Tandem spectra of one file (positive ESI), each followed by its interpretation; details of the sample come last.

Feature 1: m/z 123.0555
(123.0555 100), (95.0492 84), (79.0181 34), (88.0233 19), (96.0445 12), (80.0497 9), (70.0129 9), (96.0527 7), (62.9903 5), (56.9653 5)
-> Ion formula C6H7N2O+; adduct and structure open. Elutes at 20 s.

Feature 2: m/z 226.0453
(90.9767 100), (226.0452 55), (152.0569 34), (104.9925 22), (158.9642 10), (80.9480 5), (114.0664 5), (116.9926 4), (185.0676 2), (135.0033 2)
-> Likely inorganic or metal-containing ion. This scan alone may not settle the call. (p = 0.78). Elutes at 22 s.

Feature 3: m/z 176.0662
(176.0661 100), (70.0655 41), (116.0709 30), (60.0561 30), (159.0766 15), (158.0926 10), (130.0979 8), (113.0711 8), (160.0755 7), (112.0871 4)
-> Ion formula C5H10N3O4+; adduct and structure open. This scan alone may not settle the call. Elutes at 22 s.

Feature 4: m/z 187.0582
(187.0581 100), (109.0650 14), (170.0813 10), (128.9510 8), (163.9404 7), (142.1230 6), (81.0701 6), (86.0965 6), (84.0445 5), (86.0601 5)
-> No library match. Formula: undetermined. Low-mass fragments fit 84.0445 C4H6NO+. Elutes at 23 s.

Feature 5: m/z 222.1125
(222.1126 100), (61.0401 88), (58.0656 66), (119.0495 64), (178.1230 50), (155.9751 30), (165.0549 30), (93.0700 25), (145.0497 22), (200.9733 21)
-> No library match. Formula: undetermined. Precursor loses CO2 to 178.1230, C5H7NO3 to 93.0700. Low-mass fragments fit 93.0700 C7H9+, 58.0656 C3H8N+. Elutes at 23 s.

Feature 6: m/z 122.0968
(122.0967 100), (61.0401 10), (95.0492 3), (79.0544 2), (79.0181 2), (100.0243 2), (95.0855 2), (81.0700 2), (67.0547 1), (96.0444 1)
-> Tentative composition C8H12N+. This scan alone may not settle the call. Elutes at 24 s.

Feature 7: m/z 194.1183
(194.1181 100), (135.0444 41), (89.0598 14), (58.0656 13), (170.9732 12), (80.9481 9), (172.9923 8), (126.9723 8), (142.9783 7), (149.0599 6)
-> Tentative composition C11H16NO2+. Elutes at 24 s.

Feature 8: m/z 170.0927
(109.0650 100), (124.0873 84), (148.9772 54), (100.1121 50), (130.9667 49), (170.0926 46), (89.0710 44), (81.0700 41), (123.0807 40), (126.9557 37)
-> C7H12N3O2+; most likely C7H11N3O2 as [M+H]+. No structure assigned. Elutes at 24 s.

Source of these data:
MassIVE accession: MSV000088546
